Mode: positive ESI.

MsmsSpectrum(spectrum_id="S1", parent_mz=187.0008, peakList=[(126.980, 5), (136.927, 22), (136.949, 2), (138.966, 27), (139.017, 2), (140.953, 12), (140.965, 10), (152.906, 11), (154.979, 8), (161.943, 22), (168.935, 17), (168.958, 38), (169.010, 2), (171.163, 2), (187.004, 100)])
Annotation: Reads as inorganic or metal-containing ion. This scan alone may not settle the call. Retention time: 21.0 min.

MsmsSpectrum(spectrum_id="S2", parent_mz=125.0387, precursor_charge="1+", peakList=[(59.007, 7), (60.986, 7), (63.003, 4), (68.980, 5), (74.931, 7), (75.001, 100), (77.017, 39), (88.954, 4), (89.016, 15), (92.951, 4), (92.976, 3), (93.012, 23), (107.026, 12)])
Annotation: Reads as aluminium adduct ion (AlC2H10O4+). Retention time: 21.3 min.

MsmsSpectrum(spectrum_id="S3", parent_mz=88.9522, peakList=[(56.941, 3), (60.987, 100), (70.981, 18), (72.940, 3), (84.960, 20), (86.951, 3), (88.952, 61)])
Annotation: Reads as inorganic or metal-containing ion. Retention time: 21.0 min.

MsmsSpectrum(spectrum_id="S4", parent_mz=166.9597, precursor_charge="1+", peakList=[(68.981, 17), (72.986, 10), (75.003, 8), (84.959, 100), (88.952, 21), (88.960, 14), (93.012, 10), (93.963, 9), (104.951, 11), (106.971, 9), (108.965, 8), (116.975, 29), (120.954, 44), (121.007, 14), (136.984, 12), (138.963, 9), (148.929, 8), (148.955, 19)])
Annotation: Reads as inorganic or metal-containing ion. Retention time: 21.2 min.

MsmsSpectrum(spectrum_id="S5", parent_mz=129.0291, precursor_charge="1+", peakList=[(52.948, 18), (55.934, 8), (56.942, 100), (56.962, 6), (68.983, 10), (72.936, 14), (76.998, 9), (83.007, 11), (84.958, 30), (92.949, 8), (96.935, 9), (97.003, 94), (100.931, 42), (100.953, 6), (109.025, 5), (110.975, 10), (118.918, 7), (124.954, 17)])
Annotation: Reads as inorganic or metal-containing ion. This scan alone may not settle the call. Retention time: 21.0 min.

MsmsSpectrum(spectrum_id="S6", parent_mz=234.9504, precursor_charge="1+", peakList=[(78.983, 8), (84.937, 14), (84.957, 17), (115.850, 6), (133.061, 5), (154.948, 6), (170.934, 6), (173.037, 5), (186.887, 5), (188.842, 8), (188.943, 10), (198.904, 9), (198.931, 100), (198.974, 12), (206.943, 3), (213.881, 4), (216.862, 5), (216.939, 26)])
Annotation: Losses from the precursor: H2O to 216.939, HCl to 198.974. Retention time: 21.1 min.

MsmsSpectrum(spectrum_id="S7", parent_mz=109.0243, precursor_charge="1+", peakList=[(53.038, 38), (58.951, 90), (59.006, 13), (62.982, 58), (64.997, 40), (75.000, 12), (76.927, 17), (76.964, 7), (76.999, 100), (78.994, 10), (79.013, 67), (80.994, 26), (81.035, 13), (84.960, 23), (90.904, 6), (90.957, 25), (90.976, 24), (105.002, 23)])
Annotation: Losses from the precursor: CH2O to 79.013, CH4O to 76.999, C2H6O to 62.982. Retention time: 21.1 min.

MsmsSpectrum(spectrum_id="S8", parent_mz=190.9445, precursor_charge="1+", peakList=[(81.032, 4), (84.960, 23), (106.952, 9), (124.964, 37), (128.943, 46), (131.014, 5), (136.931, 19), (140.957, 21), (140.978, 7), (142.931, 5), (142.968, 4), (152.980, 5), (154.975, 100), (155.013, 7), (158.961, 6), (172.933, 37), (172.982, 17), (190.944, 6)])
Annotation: Reads as inorganic or metal-containing ion. Retention time: 21.2 min.

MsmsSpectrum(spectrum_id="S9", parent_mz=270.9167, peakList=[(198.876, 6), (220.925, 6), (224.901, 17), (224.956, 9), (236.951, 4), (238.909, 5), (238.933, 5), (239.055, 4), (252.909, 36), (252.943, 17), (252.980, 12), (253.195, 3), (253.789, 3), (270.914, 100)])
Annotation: Reads as inorganic or metal-containing ion. This scan alone may not settle the call. Retention time: 21.0 min.

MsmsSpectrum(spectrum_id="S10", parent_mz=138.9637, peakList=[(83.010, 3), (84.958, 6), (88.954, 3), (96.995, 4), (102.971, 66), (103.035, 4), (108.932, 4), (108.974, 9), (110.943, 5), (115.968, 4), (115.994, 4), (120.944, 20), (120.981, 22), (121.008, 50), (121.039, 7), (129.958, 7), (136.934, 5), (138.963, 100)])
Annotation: Reads as inorganic or metal-containing ion. Retention time: 21.3 min.

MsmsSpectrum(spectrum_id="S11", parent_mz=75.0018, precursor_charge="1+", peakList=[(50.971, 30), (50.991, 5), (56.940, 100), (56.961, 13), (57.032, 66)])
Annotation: Reads as inorganic or metal-containing ion. This scan alone may not settle the call. Retention time: 21.1 min.

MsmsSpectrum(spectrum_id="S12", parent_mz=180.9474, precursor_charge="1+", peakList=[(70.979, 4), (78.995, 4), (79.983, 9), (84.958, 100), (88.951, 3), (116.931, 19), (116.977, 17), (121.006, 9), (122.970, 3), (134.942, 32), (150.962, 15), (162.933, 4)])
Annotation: Reads as inorganic or metal-containing ion. Retention time: 21.0 min.

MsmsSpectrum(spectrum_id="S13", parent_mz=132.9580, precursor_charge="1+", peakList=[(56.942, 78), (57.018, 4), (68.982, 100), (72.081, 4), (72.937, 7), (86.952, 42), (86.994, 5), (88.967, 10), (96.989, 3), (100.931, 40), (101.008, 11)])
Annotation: Reads as inorganic or metal-containing ion. Retention time: 20.9 min.

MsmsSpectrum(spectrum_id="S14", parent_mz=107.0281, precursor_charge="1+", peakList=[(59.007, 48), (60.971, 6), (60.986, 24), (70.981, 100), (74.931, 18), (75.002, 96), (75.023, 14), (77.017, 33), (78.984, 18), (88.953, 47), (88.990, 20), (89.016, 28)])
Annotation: Losses from the precursor: H2O to 89.016, CH2O to 77.017, CH4O to 75.002, C2H6O to 60.986. Retention time: 21.1 min.

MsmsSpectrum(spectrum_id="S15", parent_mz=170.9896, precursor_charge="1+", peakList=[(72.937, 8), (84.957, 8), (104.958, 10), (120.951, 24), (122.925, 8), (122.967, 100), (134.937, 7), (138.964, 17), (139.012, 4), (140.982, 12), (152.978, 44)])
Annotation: Reads as inorganic or metal-containing ion. Retention time: 20.9 min.

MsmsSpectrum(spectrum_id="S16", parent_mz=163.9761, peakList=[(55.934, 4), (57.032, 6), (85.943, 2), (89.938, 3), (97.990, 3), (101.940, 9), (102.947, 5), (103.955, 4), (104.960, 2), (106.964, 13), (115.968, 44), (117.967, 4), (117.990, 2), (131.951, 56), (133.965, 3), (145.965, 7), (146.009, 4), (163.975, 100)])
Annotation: Reads as inorganic or metal-containing ion. Retention time: 21.1 min.

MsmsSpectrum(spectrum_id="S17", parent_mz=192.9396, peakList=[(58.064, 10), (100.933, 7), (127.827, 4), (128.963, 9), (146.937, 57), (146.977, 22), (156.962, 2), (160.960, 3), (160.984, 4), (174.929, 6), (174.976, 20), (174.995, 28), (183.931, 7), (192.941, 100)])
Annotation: Reads as inorganic or metal-containing ion. This scan alone may not settle the call. Retention time: 21.2 min.

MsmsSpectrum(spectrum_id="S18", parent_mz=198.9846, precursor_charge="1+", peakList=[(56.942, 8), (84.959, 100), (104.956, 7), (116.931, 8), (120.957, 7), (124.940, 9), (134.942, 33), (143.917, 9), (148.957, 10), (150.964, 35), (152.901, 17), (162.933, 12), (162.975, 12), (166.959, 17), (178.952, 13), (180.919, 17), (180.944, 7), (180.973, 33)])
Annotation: Reads as inorganic or metal-containing ion. Retention time: 21.3 min.

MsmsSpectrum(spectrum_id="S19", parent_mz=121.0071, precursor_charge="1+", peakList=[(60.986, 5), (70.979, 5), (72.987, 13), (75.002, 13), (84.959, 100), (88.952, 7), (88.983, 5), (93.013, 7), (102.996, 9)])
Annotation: Reads as inorganic or metal-containing ion. Retention time: 21.2 min.

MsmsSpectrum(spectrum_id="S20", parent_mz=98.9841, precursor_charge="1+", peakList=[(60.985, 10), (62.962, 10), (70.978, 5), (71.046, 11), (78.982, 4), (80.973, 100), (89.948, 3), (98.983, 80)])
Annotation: Reads as inorganic or metal-containing ion. Retention time: 21.3 min.

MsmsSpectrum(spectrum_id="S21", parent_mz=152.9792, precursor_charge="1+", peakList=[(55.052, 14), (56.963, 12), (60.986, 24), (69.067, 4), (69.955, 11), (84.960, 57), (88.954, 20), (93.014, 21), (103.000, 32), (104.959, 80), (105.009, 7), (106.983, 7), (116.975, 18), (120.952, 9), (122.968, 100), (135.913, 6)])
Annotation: Reads as inorganic or metal-containing ion. Retention time: 21.2 min.

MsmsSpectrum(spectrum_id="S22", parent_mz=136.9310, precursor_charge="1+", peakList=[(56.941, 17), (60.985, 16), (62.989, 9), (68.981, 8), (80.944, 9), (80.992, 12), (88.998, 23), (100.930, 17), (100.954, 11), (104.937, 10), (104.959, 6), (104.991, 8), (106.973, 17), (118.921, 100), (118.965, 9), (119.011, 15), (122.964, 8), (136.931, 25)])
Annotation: Reads as inorganic or metal-containing ion. This scan alone may not settle the call. Retention time: 21.0 min.

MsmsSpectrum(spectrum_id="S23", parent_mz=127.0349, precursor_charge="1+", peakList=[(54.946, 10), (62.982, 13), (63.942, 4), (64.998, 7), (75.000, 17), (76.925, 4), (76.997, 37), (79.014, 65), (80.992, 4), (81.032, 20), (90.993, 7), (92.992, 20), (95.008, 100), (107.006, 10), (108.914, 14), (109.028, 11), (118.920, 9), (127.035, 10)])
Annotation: Reads as magnesium adduct ion (MgC3H7N2O2+). Retention time: 21.0 min.

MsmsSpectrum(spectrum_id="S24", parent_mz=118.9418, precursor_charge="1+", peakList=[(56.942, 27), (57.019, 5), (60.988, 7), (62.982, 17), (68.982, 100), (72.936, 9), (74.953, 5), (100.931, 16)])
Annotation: Reads as inorganic or metal-containing ion. Retention time: 21.2 min.

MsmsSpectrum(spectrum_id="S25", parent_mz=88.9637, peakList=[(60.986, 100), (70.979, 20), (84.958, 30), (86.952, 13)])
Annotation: Reads as inorganic or metal-containing ion. Retention time: 21.2 min.

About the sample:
Sample origin: Mus musculus
Instrument: 6545 Q-TOF LC/MS
Run details: material: bronchoalveolar lavage fluid; latitude and longitude as deposited: 40.00 N, 83.02 W; extract: chloroform-methanol-water (1:3:1); health: ARDS model; treatment: LPS ARDS plus IL10 engineered EVs
Dataset: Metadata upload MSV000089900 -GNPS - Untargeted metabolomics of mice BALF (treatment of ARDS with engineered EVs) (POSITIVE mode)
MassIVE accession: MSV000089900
